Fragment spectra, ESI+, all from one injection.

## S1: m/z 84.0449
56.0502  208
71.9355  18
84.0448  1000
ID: Ion formula C4H6NO+; adduct and structure open. This scan alone may not settle the call. RT 487 s.
Peak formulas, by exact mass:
- 84.0448 precursor
- 56.0502 C3H6N+

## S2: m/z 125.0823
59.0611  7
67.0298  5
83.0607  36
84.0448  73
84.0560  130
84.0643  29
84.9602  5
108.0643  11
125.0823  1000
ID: By mass alone: 84.0448 C4H6NO+, 83.0607 C4H7N2+, 59.0611 C2H7N2+. Possible markers: 84.0448 (glutamate or glutamine fragment). RT 488 s.

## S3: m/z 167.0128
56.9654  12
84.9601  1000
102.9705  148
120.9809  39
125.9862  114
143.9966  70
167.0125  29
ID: Reads as calcium adduct ion (CaC5H7N2O2+). RT 488 s.

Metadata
Instrument: Q Exactive Plus
Study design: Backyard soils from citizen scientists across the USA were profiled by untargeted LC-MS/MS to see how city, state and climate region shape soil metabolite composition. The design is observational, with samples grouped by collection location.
Sample: extract: methanol/dichloromethane/ethyl acetate/acetonitrile 1:1:1:1; method: C18 reverse phase, positive mode, Q Exactive Plus; material: backyard soil; state: OK; setting: city: Binger
Dataset: Universtiy of Oklahoma USA soils 2019
